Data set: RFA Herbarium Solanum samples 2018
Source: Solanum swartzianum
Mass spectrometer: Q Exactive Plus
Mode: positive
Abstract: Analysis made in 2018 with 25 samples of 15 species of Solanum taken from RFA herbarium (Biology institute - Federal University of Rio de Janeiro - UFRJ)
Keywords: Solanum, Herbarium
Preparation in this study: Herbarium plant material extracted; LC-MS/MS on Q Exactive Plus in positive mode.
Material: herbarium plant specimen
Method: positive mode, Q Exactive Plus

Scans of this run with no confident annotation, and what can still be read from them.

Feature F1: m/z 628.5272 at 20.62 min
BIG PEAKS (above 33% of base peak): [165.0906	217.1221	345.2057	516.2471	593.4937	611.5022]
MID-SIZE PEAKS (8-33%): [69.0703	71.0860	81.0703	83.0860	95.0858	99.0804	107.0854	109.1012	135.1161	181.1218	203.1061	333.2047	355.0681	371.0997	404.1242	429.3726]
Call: Mass differences fit NH3 to 611.5022. By mass alone: 109.1012 C8H13+, 107.0854 C8H11+, 99.0804 C6H11O+, 95.0858 C7H11+. Ranked ion formulas (unconfirmed): C40H70NO4+ (score 0.41, explains 70%).

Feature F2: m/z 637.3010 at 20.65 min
BIG PEAKS (above 33% of base peak): [559.2697 [C35H35N4O3+]	619.2900 [C37H39N4O5+]	637.3006 [C37H41N4O6+ (precursor)]]
MID-SIZE PEAKS (8-33%): [587.2647 [C36H35N4O4+]]
SMALL PEAKS (below 8%): [120.8675	286.2508	302.9351	308.0231	398.3772	459.2181	473.2329	485.2385	486.1987	503.2393	513.2302	515.2429	531.2508	549.2855	551.9946	605.2739]
Call: C37H41N4O6+; most likely C37H40N4O6 as [M+H]+. No structure assigned. Class: Tetrapyrroles and derivatives. Estimated probability 0.72.

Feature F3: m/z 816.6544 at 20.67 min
BIG PEAKS (above 33% of base peak): [636.5905 [C40H78NO4+]	654.6013 [C40H80NO5+]]
MID-SIZE PEAKS (8-33%): [60.0450 [C2H6NO+]	262.2521 [C18H32N+]	280.2626 [C18H34NO+]	298.2737 [C18H36NO2+]	618.5790]
SMALL PEAKS (below 8%): [81.0702 [C6H9+]	83.0859	90.0553	93.0700	95.0857 [C7H11+]	107.0855	109.1012	119.0856	121.1009	123.1168	133.1006	147.1166	151.0748	245.2259 [C18H29+]	263.2366 [C18H31O+]]
Call: A weak lead: HexCer 40:1;O4, C46H89NO10, [M+H]+. Estimated probability 0.66.

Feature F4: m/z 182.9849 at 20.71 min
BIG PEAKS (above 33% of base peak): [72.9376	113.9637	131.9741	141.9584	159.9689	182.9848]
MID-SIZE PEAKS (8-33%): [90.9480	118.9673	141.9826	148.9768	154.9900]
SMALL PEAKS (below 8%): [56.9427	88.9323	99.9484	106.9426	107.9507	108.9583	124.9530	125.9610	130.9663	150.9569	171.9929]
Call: Reads as inorganic or metal-containing ion. Estimated probability 0.80.

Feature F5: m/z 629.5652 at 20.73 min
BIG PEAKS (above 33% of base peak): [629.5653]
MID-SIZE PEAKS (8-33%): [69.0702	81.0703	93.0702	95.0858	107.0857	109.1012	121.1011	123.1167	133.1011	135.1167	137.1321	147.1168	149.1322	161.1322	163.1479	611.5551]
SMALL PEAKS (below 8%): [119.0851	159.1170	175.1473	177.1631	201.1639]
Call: Mass differences fit H2O to 611.5551. Ranked ion formulas (unconfirmed): C45H73O+ (score 0.89, explains 96%). The first would be C45H72O as [M+H]+. Assuming C45H73O+: fragment formulas: 611.5551 C45H71+, 201.1639 C15H21+, 177.1631 C13H21+, 175.1473 C13H19+, 163.1479 C12H19+, 161.1322 C12H17+, 159.1170 C12H15+, 149.1322 C11H17+, 147.1168 C11H15+, 137.1321 C10H17+, 135.1167 C10H15+, 133.1011 C10H13+, 123.1167 C9H15+, 121.1011 C9H13+, 119.0851 C9H11+, 109.1012 C8H13+, 107.0857 C8H11+, 95.0858 C7H11+, 93.0702 C7H9+, 81.0703 C6H9+, 69.0702 C5H9+.

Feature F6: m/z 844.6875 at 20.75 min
BIG PEAKS (above 33% of base peak): [664.6224 [C42H82NO4+]	682.6330 [C42H84NO5+]]
MID-SIZE PEAKS (8-33%): [60.0450 [C2H6NO+]	262.2524 [C18H32N+]	280.2628 [C18H34NO+]	298.2731 [C18H36NO2+]	646.6136 [C42H80NO3+]]
SMALL PEAKS (below 8%): [68.0271	71.0860	81.0703	95.0857 [C7H11+]	97.1015	107.0856	109.1012	119.0856	121.1012	133.1010	135.1171	149.1321	245.2256 [C18H29+]	263.2362 [C18H31O+]	384.3850]
Call: A weak lead: HexCer 42:1;O4, C48H93NO10, [M+H]+. Estimated probability 0.52.

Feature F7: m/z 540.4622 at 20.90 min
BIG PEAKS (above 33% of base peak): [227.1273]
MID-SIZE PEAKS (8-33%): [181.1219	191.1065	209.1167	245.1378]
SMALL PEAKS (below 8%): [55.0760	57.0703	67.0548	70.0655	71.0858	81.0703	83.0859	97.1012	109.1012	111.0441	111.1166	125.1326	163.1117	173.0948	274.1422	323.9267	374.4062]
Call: Ranked ion formulas (unconfirmed): C32H62NO5+ (score 0.72, explains 80%). Assuming C32H62NO5+: main product ions: 245.1378 C12H21O5+, 227.1273 C12H19O4+, 209.1167 C12H17O3+, 191.1065 C12H15O2+, 181.1219 C11H17O2+, 163.1117 C11H15O+.

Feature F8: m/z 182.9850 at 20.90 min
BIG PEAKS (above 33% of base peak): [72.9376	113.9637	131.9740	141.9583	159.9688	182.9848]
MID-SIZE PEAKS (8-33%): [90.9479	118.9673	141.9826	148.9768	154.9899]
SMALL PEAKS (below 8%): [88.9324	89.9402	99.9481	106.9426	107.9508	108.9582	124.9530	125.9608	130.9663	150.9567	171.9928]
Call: Reads as inorganic or metal-containing ion. Estimated probability 0.80.

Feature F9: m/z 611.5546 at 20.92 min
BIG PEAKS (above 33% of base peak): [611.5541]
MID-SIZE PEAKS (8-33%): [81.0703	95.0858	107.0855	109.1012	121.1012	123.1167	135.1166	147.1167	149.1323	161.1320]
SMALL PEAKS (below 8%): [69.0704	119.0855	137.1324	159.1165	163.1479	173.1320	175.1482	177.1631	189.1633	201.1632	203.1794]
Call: Ranked ion formulas (unconfirmed): C45H71+ (score 0.51, explains 88%). Assuming C45H71+: fragments: 203.1794 C15H23+, 201.1632 C15H21+, 189.1633 C14H21+, 177.1631 C13H21+, 175.1482 C13H19+, 173.1320 C13H17+, 163.1479 C12H19+, 161.1320 C12H17+, 159.1165 C12H15+, 149.1323 C11H17+, 147.1167 C11H15+, 137.1324 C10H17+, 135.1166 C10H15+, 123.1167 C9H15+, 121.1012 C9H13+, 119.0855 C9H11+, 109.1012 C8H13+, 107.0855 C8H11+, 95.0858 C7H11+, 81.0703 C6H9+, 69.0704 C5H9+.

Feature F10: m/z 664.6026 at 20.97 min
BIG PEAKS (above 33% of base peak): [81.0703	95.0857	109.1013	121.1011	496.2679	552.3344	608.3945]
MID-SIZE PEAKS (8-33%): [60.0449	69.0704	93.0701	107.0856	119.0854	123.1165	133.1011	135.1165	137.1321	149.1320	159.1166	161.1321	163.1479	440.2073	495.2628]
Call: By mass alone: 163.1479 C12H19+, 161.1321 C12H17+, 159.1166 C12H15+, 149.1320 C11H17+, 137.1321 C10H17+, 135.1165 C10H15+, 133.1011 C10H13+, 123.1165 C9H15+, 121.1011 C9H13+, 119.0854 C9H11+, 109.1013 C8H13+, 107.0856 C8H11+, 95.0857 C7H11+, 93.0701 C7H9+.

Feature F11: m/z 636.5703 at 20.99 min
BIG PEAKS (above 33% of base peak): [81.0703 [C6H9+]	95.0858 [C7H11+]	107.0857 [C8H11+]	109.1013 [C8H13+]	121.1012 [C9H13+]	123.1168 [C9H15+]	135.1169 [C10H15+]	149.1321 [C11H17+]	161.1321 [C12H17+]	163.1474 [C12H19+]]
MID-SIZE PEAKS (8-33%): [69.0703 [C5H9+]	83.0858 [C6H11+]	93.0701 [C7H9+]	119.0856 [C9H11+]	133.1011 [C10H13+]	137.1323 [C10H17+]	147.1166 [C11H15+]	159.1167 [C12H15+]	175.1478 [C13H19+]	187.1476 [C14H19+]	189.1632 [C14H21+]	203.1793 [C15H23+]]
Call: C43H74NO2+; most likely C43H70O2 as [M+NH4]+. No structure assigned. Estimated probability 0.75.

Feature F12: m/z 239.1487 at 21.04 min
BIG PEAKS (above 33% of base peak): [89.0600 [C4H9O2+ (*CCOCCO)]	133.0857 [C6H13O3+ (*CCOCCOCCO)]]
MID-SIZE PEAKS (8-33%): [239.1485 [C10H23O6+ (precursor)]]
SMALL PEAKS (below 8%): [87.0443	107.0704	130.0862	151.0961 [C6H15O4+ (*OCCOCCOCCO)]	177.1118 [C8H17O4+ (*CCOCCOCCOCCO)]	195.1223]
Call: Likely pentaethylene glycol, OCCOCCOCCOCCOCCO (C10H22O6, [M+H]+). Class: Organooxygen compounds. Estimated probability 0.90.
Chance of each structure for C10H22O6 [M+H]+: pentaethylene glycol, OCCOCCOCCOCCOCCO (0.90); not listed (0.10)

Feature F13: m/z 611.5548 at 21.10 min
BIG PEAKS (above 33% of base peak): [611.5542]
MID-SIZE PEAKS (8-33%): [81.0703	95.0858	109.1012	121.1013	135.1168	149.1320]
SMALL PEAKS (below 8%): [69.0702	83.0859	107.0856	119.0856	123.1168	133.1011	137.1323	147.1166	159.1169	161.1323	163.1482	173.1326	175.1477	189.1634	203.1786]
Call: By mass alone: 173.1326 C13H17+, 163.1482 C12H19+, 161.1323 C12H17+, 159.1169 C12H15+, 149.1320 C11H17+, 147.1166 C11H15+, 137.1323 C10H17+, 135.1168 C10H15+, 133.1011 C10H13+, 123.1168 C9H15+, 121.1013 C9H13+, 119.0856 C9H11+, 109.1012 C8H13+, 107.0856 C8H11+, 95.0858 C7H11+, 83.0859 C6H11+, 81.0703 C6H9+, 69.0702 C5H9+. Ranked ion formulas (unconfirmed): C45H71+ (score 0.49, explains 100%).

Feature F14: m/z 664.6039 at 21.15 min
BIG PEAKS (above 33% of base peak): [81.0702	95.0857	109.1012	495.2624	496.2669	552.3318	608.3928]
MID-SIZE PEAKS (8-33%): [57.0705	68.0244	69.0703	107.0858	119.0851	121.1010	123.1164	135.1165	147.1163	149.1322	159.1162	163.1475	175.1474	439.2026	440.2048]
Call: By mass alone: 163.1475 C12H19+, 159.1162 C12H15+, 149.1322 C11H17+, 147.1163 C11H15+, 135.1165 C10H15+, 123.1164 C9H15+, 121.1010 C9H13+, 119.0851 C9H11+, 109.1012 C8H13+, 107.0858 C8H11+, 95.0857 C7H11+, 81.0702 C6H9+, 68.0244 C2H2N3+.

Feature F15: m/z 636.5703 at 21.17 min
BIG PEAKS (above 33% of base peak): [69.0703 [C5H9+]	81.0702 [C6H9+]	93.0700 [C7H9+]	95.0857 [C7H11+]	107.0856 [C8H11+]	109.1013 [C8H13+]	121.1011 [C9H13+]	123.1168 [C9H15+]	133.1011 [C10H13+]	135.1164 [C10H15+]	147.1165 [C11H15+]	149.1319 [C11H17+]]
MID-SIZE PEAKS (8-33%): [83.0857 [C6H11+]	119.0854 [C9H11+]	137.1320 [C10H17+]	159.1164 [C12H15+]	161.1317 [C12H17+]	163.1476 [C12H19+]	173.1323 [C13H17+]	175.1479 [C13H19+]	189.1642 [C14H21+]	559.2683]
Call: C43H74NO2+; most likely C43H70O2 as [M+NH4]+. No structure assigned. Estimated probability 0.75.

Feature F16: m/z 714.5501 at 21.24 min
BIG PEAKS (above 33% of base peak): [262.2523 [C18H32N+]	534.4871 [C34H64NO3+]	696.5390 [C40H74NO8+]]
MID-SIZE PEAKS (8-33%): [250.2518 [C17H32N+]	516.4769 [C34H62NO2+]]
SMALL PEAKS (below 8%): [93.0701	95.0855	96.0811	97.0020	97.1013	107.0853	109.1011	119.0860	121.1015	135.1168	218.1908	233.2257 [C17H29+]	245.2246	272.2575 [C16H34NO2+]	280.2636 [C18H34NO+]	504.4798	518.4910 [C34H64NO2+]]
Call: C40H76NO9+; most likely C40H75NO9 as [M+H]+. No structure assigned. Class: Sphingolipids. Estimated probability 0.96.

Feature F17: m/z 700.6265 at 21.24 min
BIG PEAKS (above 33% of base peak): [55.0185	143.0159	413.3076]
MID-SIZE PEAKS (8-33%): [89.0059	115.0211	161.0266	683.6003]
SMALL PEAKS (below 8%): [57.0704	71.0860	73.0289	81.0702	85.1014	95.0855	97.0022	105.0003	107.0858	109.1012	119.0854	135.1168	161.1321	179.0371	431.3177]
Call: Mass differences fit NH3 to 683.6003. By mass alone: 95.0855 C7H11+, 81.0702 C6H9+.

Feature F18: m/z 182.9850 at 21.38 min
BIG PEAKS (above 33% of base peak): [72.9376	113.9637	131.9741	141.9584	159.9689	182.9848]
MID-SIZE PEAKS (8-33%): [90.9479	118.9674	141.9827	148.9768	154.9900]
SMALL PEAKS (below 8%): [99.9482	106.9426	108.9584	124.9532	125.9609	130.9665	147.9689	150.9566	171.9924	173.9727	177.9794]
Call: Reads as inorganic or metal-containing ion. Estimated probability 0.80.

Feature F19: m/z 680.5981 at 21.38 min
BIG PEAKS (above 33% of base peak): [81.0702 [C6H9+]	95.0858 [C7H11+]	107.0857 [C8H11+]	109.1013 [C8H13+]	121.1011 [C9H13+]	123.1166 [C9H15+]	135.1165 [C10H15+]	149.1320 [C11H17+]	495.2650	663.4515]
MID-SIZE PEAKS (8-33%): [69.0705 [C5H9+]	93.0701 [C7H9+]	105.0698 [C8H9+]	119.0857 [C9H11+]	133.1009 [C10H13+]	137.1321 [C10H17+]	147.1162 [C11H15+]	159.1163 [C12H15+]	161.1321 [C12H17+]	163.1472 [C12H19+]	189.1636 [C14H21+]	551.3289]
Call: C45H78NO3+; most likely C45H74O3 as [M+NH4]+. No structure assigned. Estimated probability 0.73.

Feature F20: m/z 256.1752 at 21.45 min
BIG PEAKS (above 33% of base peak): [89.0599 [C4H9O2+]	133.0857 [C6H13O3+]	239.1484 [C10H23O6+]]
MID-SIZE PEAKS (8-33%): [177.1117 [C8H17O4+]]
SMALL PEAKS (below 8%): [68.0474	68.9807	151.0965 [C6H15O4+]	192.1368	195.1221 [C8H19O5+]	211.8335	238.1432]
Call: [M+NH4]+ of C10H22O6; best candidate, uncertain: pentaethylene glycol, OCCOCCOCCOCCOCCO. Class: Organooxygen compounds. Estimated probability 0.51.
Chance of each structure for C10H22O6 [M+NH4]+: pentaethylene glycol, OCCOCCOCCOCCOCCO (0.51); not listed (0.49)

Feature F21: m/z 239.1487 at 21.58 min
BIG PEAKS (above 33% of base peak): [89.0600 [C4H9O2+ (*CCOCCO)]	133.0857 [C6H13O3+ (*CCOCCOCCO)]]
MID-SIZE PEAKS (8-33%): [239.1483 [C10H23O6+ (precursor)]]
SMALL PEAKS (below 8%): [87.0442	107.0703	130.0861	151.0962 [C6H15O4+ (*OCCOCCOCCO)]	177.1117 [C8H17O4+ (*CCOCCOCCOCCO)]	195.1221]
Call: Likely pentaethylene glycol, OCCOCCOCCOCCOCCO (C10H22O6, [M+H]+). Class: Organooxygen compounds. Estimated probability 0.90.
Chance of each structure for C10H22O6 [M+H]+: pentaethylene glycol, OCCOCCOCCOCCOCCO (0.90); not listed (0.10)

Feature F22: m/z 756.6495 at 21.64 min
BIG PEAKS (above 33% of base peak): [409.3817 [C30H49+]]
MID-SIZE PEAKS (8-33%): [69.0702 [C5H9+]	81.0699 [C6H9+]	83.0855 [C6H11+]	95.0858 [C7H11+]	109.1010 [C8H13+]	121.1008 [C9H13+]	123.1165 [C9H15+]	135.1167 [C10H15+]	137.1324 [C10H17+]	149.1327 [C11H17+]	163.1476 [C12H19+]	173.1171 [C9H17O3+]	177.1634 [C13H21+]	191.1794 [C14H23+]	203.1794 [C15H23+]	205.1941 [C15H25+]	213.1473	217.1951 [C16H25+]	277.2154 [C18H29O2+]	295.2263 [C18H31O3+]	756.6429 [C48H86NO5+ (precursor)]]
Call: Ion formula probably C48H86NO5+. Estimated probability 0.59.
